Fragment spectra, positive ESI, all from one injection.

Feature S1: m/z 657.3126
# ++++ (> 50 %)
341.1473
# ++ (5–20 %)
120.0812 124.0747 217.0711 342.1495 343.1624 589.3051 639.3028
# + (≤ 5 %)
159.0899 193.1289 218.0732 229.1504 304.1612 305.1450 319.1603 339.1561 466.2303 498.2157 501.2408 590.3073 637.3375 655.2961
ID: Candidate ion formulas, none certain: C33H45N4O10+ 0.44. Fragments with one fitting formula: 120.0812 C8H10N+. tR 4.2 min.

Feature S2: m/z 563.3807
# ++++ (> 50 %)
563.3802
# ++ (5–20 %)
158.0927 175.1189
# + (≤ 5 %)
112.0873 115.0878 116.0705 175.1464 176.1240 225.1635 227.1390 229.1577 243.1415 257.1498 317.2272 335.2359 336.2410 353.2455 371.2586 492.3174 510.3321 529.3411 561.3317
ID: Likely formula C30H50N4O6 ([M+H]+, ion C30H51N4O6+). (p = 0.71). tR 4.3 min.
Chance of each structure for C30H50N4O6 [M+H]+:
CC(CCC(=O)NC(CCCNC(=N)N)C(=O)O)C1CCC2C3C(O)CC4CC(=O)CCC4(C)C3CC(O)C12C (in silico) 0.10
something else 0.90
Annotated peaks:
563.3802: precursor
529.3411: C29H45N4O5+
510.3321: C30H44N3O4+
492.3174: C27H44N2O6+•
371.2586: C24H35O3+
353.2455: C19H33N2O4+
257.1498: C12H21N2O4+
227.1390: C11H19N2O3+
225.1635: C17H21+
175.1189: C6H15N4O2+
158.0927: C6H12N3O2+
116.0705: C5H10NO2+
112.0873: C5H10N3+

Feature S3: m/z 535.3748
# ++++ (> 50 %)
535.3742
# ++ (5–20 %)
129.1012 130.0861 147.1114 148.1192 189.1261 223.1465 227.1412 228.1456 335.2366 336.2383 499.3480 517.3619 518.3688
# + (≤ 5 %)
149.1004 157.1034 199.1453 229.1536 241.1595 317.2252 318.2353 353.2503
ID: Ion formula C30H51N2O6+; adduct and structure open. tR 4.2 min.

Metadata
Organism or sample type: Homo sapiens
Mass spectrometer: maXis
Study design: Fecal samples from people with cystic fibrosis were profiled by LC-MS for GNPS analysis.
Material: feces
Clinical group: cystic fibrosis
Project: CF Fecal study
Accession: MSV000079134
